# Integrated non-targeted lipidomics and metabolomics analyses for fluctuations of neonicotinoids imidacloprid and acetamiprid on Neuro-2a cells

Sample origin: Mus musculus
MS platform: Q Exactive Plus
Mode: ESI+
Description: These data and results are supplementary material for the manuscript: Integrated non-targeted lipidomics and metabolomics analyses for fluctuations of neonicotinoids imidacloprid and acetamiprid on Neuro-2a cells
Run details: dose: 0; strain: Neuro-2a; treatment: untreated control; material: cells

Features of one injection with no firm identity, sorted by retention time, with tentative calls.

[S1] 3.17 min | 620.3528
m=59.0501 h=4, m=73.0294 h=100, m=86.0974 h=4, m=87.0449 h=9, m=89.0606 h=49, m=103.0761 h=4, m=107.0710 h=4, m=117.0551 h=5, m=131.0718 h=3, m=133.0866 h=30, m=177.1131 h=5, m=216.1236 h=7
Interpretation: Likely formula C26H50O15 ([M+NH4]+, ion C26H54NO15+). Likely class: Carboxylic acids and derivatives. Confidence 0.83.
Assigned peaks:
  216.1236: C10H18NO4+
  177.1131: C8H17O4+
  133.0866: C6H13O3+
  117.0551: C5H9O3+
  107.0710: C4H11O3+
  103.0761: C5H11O2+
  89.0606: C4H9O2+
  87.0449: C4H7O2+
  73.0294: C3H5O2+
Possible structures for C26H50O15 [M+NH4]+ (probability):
  O=C(O)CCOCCOCCOCCOCCOCCOCCOCCOCCOCCOCCOCCC(=O)O: 47%
  other: 53%

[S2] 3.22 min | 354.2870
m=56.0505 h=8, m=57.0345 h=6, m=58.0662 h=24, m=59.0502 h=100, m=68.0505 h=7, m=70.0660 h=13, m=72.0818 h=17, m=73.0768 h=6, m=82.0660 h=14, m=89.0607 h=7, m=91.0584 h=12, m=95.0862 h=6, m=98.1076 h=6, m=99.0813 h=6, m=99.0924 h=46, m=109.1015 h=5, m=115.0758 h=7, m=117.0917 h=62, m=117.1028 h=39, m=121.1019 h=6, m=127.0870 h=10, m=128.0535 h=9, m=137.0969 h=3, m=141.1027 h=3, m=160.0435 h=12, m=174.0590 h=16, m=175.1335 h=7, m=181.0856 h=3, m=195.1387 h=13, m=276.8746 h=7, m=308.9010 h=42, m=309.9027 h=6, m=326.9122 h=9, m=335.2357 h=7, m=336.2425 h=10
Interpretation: Small ions: 127.0870 C6H11N2O+, 121.1019 C9H13+, 117.1028 C5H13N2O+, 117.0917 C6H13O2+, 115.0758 C6H11O2+, 99.0924 C5H11N2+, 99.0813 C6H11O+, 95.0862 C7H11+, 89.0607 C4H9O2+, 82.0660 C5H8N+, 73.0768 C3H9N2+, 72.0818 C4H10N+, 70.0660 C4H8N+, 68.0505 C4H6N+, 57.0345 C3H5O+. No confident formula. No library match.

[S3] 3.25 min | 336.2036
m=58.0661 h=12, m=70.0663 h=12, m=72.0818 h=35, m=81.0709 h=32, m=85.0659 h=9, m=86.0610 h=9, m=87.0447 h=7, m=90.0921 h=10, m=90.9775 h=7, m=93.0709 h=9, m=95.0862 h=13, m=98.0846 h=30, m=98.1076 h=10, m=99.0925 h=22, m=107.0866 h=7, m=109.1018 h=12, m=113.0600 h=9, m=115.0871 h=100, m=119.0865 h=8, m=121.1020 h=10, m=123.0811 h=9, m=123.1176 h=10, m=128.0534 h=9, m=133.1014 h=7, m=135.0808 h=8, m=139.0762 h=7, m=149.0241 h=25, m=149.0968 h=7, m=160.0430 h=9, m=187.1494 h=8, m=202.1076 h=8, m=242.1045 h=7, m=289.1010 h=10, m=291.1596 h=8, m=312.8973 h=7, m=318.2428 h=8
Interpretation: Small ions: 149.0968 C10H13O+, 123.1176 C9H15+, 123.0811 C8H11O+, 121.1020 C9H13+, 119.0865 C9H11+, 115.0871 C5H11N2O+, 109.1018 C8H13+, 107.0866 C8H11+, 99.0925 C5H11N2+, 95.0862 C7H11+, 93.0709 C7H9+, 90.0921 C4H12NO+, 87.0447 C4H7O2+, 86.0610 C4H8NO+, 85.0659 C5H9O+, 81.0709 C6H9+, 72.0818 C4H10N+. No confident formula. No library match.

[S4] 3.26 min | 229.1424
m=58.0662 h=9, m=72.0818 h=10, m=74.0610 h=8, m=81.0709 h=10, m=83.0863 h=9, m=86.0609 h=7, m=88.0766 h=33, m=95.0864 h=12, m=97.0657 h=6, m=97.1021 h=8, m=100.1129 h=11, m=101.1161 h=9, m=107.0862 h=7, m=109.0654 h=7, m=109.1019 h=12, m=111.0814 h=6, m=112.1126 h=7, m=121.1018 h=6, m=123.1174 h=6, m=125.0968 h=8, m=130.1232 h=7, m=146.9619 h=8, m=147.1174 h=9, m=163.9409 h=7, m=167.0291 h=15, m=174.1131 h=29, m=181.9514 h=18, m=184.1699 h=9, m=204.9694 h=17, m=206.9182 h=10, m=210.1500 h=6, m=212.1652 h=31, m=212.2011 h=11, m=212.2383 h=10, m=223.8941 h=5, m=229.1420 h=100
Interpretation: Small ions: 125.0968 C8H13O+, 123.1174 C9H15+, 121.1018 C9H13+, 112.1126 C7H14N+, 109.1019 C8H13+, 109.0654 C7H9O+, 107.0862 C8H11+, 100.1129 C6H14N+, 97.0657 C6H9O+, 95.0864 C7H11+, 83.0863 C6H11+, 72.0818 C4H10N+. No confident formula. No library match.

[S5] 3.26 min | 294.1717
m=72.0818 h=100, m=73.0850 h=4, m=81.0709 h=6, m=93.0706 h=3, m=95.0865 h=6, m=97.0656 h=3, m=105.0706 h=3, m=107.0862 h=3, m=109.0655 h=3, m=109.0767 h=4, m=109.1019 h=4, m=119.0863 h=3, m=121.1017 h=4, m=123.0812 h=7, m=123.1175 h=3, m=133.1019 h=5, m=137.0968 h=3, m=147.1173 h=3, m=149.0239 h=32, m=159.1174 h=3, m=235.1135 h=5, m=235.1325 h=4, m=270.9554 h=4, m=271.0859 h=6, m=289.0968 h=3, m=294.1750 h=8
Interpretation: Small ions: 123.0812 C8H11O+, 95.0865 C7H11+, 81.0709 C6H9+, 72.0818 C4H10N+. Formula candidates: C16H24NO4+ (score 0.46, explains 73%). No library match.

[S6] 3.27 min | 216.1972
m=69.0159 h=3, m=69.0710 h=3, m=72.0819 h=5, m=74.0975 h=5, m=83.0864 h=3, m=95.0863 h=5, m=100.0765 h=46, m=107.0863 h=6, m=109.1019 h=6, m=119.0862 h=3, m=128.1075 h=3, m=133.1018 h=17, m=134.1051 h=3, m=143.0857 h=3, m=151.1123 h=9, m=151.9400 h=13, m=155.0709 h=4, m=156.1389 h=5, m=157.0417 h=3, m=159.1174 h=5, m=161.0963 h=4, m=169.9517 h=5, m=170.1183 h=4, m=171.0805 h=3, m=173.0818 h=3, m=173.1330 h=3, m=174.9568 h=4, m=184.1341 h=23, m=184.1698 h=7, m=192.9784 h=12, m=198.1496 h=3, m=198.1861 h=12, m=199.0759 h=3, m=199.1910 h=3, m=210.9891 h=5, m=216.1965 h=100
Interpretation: Best ion formula, uncertain: C12H26NO2+. A better scan would help confirm this. Confidence 0.73.
Assigned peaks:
  216.1965: C12H26NO2+ precursor
  198.1861: C12H24NO+ (H2O lost)
  184.1698: C11H22NO+ (CH4O lost)
  156.1389: C9H18NO+ (C3H8O lost)
  109.1019: C8H13+
  107.0863: C8H11+
  95.0863: C7H11+
  83.0864: C6H11+
  69.0710: C5H9+

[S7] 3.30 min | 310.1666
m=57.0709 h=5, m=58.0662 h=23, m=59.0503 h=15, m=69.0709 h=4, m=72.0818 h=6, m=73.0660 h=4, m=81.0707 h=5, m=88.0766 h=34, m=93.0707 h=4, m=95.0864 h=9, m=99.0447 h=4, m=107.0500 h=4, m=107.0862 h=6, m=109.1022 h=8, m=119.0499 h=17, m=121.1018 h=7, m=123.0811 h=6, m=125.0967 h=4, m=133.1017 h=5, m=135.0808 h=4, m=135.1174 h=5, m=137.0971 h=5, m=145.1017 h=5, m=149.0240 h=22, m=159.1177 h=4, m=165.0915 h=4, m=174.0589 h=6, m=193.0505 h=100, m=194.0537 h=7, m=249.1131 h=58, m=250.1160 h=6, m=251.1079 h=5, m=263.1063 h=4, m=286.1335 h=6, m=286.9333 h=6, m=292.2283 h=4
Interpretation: Formula candidates: C16H24NO5+ (score 0.58, explains 71%). Under C16H24NO5+: assigned ions: 249.1131 C14H17O4+, 193.0505 C10H9O4+, 165.0915 C10H13O2+, 159.1177 C12H15+, 149.0240 C8H5O3+, 145.1017 C11H13+, 137.0971 C9H13O+, 135.1174 C10H15+, 135.0808 C9H11O+, 133.1017 C10H13+, 125.0967 C8H13O+, 123.0811 C8H11O+, 121.1018 C9H13+, 119.0499 C8H7O+, 109.1022 C8H13+, 107.0862 C8H11+, 107.0500 C7H7O+, 99.0447 C5H7O2+, 95.0864 C7H11+, 93.0707 C7H9+, 88.0766 C4H10NO+, 81.0707 C6H9+, 72.0818 C4H10N+, 69.0709 C5H9+, 59.0503 C3H7O+, 58.0662 C3H8N+, 57.0709 C4H9+. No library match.

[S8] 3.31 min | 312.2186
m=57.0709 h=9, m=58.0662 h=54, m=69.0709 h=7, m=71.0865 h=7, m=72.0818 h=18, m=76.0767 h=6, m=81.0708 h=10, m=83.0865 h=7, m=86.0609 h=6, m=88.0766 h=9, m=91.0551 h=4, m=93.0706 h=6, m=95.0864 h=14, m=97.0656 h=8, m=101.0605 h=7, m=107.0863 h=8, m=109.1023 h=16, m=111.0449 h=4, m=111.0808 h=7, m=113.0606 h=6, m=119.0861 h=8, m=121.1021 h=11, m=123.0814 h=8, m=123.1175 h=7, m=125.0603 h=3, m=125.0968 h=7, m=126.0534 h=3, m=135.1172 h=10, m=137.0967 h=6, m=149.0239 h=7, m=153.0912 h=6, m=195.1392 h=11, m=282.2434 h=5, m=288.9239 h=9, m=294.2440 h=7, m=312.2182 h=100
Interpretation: Best ion formula, uncertain: C17H30NO4+. Confidence 0.59.
Assigned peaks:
  312.2182: C17H30NO4+ precursor
  195.1392: C12H19O2+
  153.0912: C9H13O2+
  149.0239: C8H5O3+
  137.0967: C9H13O+
  135.1172: C10H15+
  125.0968: C8H13O+
  125.0603: C7H9O2+
  123.1175: C9H15+
  123.0814: C8H11O+
  121.1021: C9H13+
  119.0861: C9H11+
  113.0606: C6H9O2+
  111.0808: C7H11O+
  111.0449: C6H7O2+
  109.1023: C8H13+
  107.0863: C8H11+
  101.0605: C5H9O2+
  97.0656: C6H9O+
  95.0864: C7H11+
  93.0706: C7H9+
  91.0551: C7H7+
  83.0865: C6H11+
  81.0708: C6H9+
  71.0865: C5H11+
  69.0709: C5H9+
  57.0709: C4H9+

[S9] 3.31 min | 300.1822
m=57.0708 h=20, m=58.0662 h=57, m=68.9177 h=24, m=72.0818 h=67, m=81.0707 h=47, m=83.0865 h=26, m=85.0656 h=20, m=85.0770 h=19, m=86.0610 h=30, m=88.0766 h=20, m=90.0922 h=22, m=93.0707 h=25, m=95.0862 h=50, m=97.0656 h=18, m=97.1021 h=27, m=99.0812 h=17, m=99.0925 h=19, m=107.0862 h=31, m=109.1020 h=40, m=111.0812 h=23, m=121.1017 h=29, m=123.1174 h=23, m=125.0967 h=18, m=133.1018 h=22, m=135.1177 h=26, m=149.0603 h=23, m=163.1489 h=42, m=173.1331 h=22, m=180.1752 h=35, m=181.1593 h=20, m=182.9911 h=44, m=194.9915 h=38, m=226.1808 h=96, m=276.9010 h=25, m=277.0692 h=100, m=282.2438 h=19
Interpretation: Losses from the precursor: C8H13NO5 to 97.1021. Small ions: 163.1489 C12H19+, 135.1177 C10H15+, 133.1018 C10H13+, 125.0967 C8H13O+, 123.1174 C9H15+, 121.1017 C9H13+, 111.0812 C7H11O+, 109.1020 C8H13+, 107.0862 C8H11+, 99.0925 C5H11N2+, 99.0812 C6H11O+, 97.1021 C7H13+, 97.0656 C6H9O+, 95.0862 C7H11+, 93.0707 C7H9+, 90.0922 C4H12NO+, 88.0766 C4H10NO+, 86.0610 C4H8NO+, 85.0770 C4H9N2+, 85.0656 C5H9O+, 83.0865 C6H11+, 81.0707 C6H9+, 72.0818 C4H10N+, 57.0708 C4H9+. No confident formula. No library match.

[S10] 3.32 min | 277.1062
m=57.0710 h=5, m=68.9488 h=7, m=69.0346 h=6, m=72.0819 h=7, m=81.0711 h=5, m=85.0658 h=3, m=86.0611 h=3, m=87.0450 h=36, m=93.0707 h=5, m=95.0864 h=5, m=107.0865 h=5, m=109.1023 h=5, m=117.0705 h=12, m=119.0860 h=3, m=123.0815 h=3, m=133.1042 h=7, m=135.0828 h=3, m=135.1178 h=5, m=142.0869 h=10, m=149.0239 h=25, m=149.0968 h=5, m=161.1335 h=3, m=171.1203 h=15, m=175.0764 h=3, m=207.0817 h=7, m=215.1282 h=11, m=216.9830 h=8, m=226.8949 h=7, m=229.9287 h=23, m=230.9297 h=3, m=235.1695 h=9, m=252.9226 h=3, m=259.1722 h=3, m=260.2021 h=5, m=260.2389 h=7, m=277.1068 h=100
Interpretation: Small ions: 149.0968 C10H13O+, 142.0869 C7H12NO2+, 135.1178 C10H15+, 123.0815 C8H11O+, 119.0860 C9H11+, 117.0705 C9H9+, 109.1023 C8H13+, 107.0865 C8H11+, 95.0864 C7H11+, 93.0707 C7H9+, 87.0450 C4H7O2+, 86.0611 C4H8NO+, 85.0658 C5H9O+. No confident formula. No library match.

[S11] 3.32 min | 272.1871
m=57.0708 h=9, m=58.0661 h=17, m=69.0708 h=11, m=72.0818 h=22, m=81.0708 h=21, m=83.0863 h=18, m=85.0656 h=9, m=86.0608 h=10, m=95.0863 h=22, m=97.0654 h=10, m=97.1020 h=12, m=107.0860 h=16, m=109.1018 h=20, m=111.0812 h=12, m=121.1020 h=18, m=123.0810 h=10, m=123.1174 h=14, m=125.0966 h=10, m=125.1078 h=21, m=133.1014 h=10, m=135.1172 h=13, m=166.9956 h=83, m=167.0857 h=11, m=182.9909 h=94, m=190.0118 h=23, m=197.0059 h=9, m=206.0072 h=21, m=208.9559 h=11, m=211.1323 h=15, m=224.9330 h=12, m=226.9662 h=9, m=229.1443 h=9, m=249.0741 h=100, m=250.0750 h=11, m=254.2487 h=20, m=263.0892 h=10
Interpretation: Best ion formula, uncertain: C14H26NO4+. A better scan would help confirm this.

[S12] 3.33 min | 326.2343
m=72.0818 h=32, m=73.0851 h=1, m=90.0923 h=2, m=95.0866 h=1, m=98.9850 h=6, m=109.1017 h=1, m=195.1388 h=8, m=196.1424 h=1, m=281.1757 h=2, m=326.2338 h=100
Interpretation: Formula candidates: C18H32NO4+ (score 0.58, explains 78%). Under C18H32NO4+: fragment formulas: 281.1757 C16H25O4+, 195.1388 C12H19O2+, 95.0866 C7H11+, 90.0923 C4H12NO+, 72.0818 C4H10N+. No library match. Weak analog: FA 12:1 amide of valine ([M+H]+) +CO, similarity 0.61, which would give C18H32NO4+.

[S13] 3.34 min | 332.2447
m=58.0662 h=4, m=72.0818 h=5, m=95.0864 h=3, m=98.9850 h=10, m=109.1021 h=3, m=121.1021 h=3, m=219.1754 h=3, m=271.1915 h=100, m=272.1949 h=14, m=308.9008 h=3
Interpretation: Formula candidates: C17H34NO5+ (score 0.58, explains 73%). Under C17H34NO5+: fragment formulas: 271.1915 C15H27O4+, 72.0818 C4H10N+. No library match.

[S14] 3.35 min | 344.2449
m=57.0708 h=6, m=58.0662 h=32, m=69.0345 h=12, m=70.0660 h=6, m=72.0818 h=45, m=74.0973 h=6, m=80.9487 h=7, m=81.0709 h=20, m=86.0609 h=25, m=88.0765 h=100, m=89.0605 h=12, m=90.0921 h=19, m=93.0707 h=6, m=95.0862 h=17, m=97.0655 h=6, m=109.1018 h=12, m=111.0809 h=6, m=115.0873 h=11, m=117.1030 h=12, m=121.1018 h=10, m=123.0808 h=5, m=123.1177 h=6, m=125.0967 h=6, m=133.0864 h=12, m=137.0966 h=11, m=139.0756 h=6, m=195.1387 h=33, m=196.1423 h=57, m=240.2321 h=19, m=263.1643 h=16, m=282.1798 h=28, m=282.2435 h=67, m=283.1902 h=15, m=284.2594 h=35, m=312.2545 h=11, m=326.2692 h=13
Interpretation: Best ion formula, uncertain: C18H34NO5+. This spectrum alone may not be enough to confirm it. Confidence 0.59.
Assigned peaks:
  282.2435: C17H32NO2+ (CH2O3 lost)
  195.1387: C12H19O2+
  139.0756: C8H11O2+
  137.0966: C9H13O+
  125.0967: C8H13O+
  123.1177: C9H15+
  123.0808: C8H11O+
  121.1018: C9H13+
  111.0809: C7H11O+
  109.1018: C8H13+
  97.0655: C6H9O+
  95.0862: C7H11+
  93.0707: C7H9+
  90.0921: C4H12NO+
  88.0765: C4H10NO+
  86.0609: C4H8NO+
  81.0709: C6H9+
  74.0973: C4H12N+
  72.0818: C4H10N+
  70.0660: C4H8N+
  69.0345: C4H5O+
  58.0662: C3H8N+
  57.0708: C4H9+

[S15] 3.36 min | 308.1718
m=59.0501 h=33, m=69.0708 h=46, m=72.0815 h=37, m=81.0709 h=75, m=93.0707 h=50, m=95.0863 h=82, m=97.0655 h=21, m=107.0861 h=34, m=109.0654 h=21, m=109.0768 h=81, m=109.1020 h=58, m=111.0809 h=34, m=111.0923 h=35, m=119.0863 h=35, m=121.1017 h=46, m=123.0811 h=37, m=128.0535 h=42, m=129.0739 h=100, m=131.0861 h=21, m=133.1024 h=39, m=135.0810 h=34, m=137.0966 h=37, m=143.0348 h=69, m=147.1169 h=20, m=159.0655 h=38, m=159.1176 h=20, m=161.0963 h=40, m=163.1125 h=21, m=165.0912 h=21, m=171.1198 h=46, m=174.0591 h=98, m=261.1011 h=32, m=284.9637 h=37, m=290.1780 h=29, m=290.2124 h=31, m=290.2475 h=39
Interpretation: Best ion formula, uncertain: C14H22N5O3+. This spectrum alone may not be enough to confirm it. Confidence 0.61.
Assigned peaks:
  165.0912: C10H13O2+
  163.1125: C11H15O+
  161.0963: C11H13O+
  147.1169: C11H15+
  137.0966: C9H13O+
  135.0810: C9H11O+
  133.1024: C10H13+
  131.0861: C10H11+
  123.0811: C8H11O+
  121.1017: C9H13+
  119.0863: C9H11+
  111.0923: C6H11N2+
  111.0809: C7H11O+
  109.1020: C8H13+
  109.0768: C6H9N2+
  109.0654: C7H9O+
  107.0861: C8H11+
  97.0655: C6H9O+
  95.0863: C7H11+
  93.0707: C7H9+
  81.0709: C6H9+
  72.0815: C4H10N+
  69.0708: C5H9+
  59.0501: C3H7O+

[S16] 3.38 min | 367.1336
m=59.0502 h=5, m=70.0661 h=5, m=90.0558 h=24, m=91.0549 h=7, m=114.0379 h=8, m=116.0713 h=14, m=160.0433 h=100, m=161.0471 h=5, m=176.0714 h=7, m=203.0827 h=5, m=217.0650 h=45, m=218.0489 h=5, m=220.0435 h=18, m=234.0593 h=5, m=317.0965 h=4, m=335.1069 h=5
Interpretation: [M+H]+ of C17H22N2O5S, probably COC(=O)C(NC(=O)Cc1ccccc1)C1NC(C(=O)O)C(C)(C)S1. Likely class: Carboxylic acids and derivatives. Confidence 0.71.
Assigned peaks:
  335.1069: C16H19N2O4S+ (CH4O lost)
  317.0965: C16H17N2O3S+ (CH6O2 lost)
  234.0593: C12H12NO2S+
  220.0435: C11H10NO2S+
  217.0650: C8H13N2O3S+
  203.0827: C11H11N2O2+
  176.0714: C10H10NO2+
  160.0433: C6H10NO2S+ (*C1NC(C(=O)O)C(C)(C)S1)
  116.0713: C5H10NO2+
  114.0379: C5H8NS+
  91.0549: C7H7+ benzyl/tropylium
  90.0558: C3H8NO2+
  70.0661: C4H8N+
  59.0502: C3H7O+
Possible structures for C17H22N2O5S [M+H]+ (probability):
  COC(=O)C(NC(=O)Cc1ccccc1)C1NC(C(=O)O)C(C)(C)S1: 71%
  other: 29%
